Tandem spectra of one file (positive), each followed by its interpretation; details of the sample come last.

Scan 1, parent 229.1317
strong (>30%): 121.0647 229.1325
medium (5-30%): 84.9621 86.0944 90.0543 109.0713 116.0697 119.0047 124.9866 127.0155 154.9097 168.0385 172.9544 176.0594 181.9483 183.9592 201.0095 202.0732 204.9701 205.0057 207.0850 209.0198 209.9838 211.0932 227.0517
Best ion formula, uncertain: C14H17N2O+. This scan alone may not settle the call. Elutes at 45 s.

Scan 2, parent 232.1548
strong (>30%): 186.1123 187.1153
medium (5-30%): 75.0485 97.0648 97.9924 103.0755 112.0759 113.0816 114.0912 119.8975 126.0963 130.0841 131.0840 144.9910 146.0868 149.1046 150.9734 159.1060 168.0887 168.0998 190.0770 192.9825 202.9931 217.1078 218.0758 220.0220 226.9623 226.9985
Best ion formula, uncertain: C11H22NO4+. Elutes at 159 s.

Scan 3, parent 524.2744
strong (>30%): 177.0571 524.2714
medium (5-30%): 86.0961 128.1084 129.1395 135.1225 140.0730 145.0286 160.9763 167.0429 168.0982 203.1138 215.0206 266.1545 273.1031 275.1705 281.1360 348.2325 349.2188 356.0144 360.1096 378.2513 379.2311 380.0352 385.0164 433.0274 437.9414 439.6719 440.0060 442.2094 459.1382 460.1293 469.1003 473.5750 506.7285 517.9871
By mass alone: 129.1395 C7H17N2+, 128.1084 C7H14NO+, 86.0961 C5H12N+. Commonly read as 86.0961 (leucine or isoleucine immonium), though other structures fit. Elutes at 175 s.

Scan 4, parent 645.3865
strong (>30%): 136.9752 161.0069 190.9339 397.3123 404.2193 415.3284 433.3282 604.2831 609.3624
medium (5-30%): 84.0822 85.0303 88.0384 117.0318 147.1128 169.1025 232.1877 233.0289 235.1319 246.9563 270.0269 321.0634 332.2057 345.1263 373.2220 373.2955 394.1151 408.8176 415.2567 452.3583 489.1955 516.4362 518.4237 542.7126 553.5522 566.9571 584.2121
Mass differences fit 2 H2O to 609.3624. By mass alone: 169.1025 C13H13+, 88.0384 C3H6NO2+, 84.0822 C5H10N+. Commonly read as 84.0822 (lysine or pipecolate immonium), though other structures fit. Elutes at 233 s.

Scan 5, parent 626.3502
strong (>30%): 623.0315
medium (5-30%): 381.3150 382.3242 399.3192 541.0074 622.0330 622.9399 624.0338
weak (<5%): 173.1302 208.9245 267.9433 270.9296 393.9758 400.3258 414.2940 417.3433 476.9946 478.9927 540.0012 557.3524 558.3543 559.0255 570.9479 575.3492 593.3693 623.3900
Best ion formula, uncertain: C32H52NO11+. Some main peaks are unassigned, so the spectrum may be mixed. Elutes at 259 s.

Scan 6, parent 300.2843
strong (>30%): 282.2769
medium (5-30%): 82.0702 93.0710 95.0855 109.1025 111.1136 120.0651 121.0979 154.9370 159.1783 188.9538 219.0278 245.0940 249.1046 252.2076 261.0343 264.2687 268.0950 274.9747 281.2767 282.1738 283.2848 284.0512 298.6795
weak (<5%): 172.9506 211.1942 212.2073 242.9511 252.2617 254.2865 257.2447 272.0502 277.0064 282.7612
By mass alone: 95.0855 C7H11+, 93.0710 C7H9+. Elutes at 328 s.

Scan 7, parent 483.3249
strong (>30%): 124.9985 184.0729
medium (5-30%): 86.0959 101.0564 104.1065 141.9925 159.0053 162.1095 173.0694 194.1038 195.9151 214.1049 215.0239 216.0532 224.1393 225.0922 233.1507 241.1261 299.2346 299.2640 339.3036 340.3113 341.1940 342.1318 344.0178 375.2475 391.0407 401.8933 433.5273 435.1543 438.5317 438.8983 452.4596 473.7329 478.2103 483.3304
By mass alone: 104.1065 C5H14NO+, 86.0959 C5H12N+. Commonly read as 104.1065 (choline), though other structures fit. Elutes at 345 s.

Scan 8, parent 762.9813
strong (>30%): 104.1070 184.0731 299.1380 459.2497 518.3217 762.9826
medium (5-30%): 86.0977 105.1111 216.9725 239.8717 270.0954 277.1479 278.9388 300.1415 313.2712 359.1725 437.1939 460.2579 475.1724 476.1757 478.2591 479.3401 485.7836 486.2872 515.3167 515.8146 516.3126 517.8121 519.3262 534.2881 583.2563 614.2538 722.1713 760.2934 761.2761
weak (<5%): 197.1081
By mass alone: 104.1070 C5H14NO+, 86.0977 C5H12N+. Commonly read as 104.1070 (choline), though other structures fit. Elutes at 366 s.

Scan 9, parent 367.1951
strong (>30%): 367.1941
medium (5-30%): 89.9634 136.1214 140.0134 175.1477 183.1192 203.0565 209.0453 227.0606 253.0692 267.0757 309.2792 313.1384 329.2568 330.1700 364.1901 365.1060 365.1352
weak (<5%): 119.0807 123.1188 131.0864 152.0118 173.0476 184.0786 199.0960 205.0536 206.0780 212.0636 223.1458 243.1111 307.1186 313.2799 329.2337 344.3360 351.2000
By mass alone: 131.0864 C10H11+, 119.0807 C4H11N2O2+. Elutes at 420 s.

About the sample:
Species: Homo sapiens
Acquired on: impact
Method: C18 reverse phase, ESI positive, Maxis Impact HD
Material: feces
Time: day 0
Extract: ethanol-water (9:1)
Clinical group: healthy
Title: Malawi Legume Study
Accession: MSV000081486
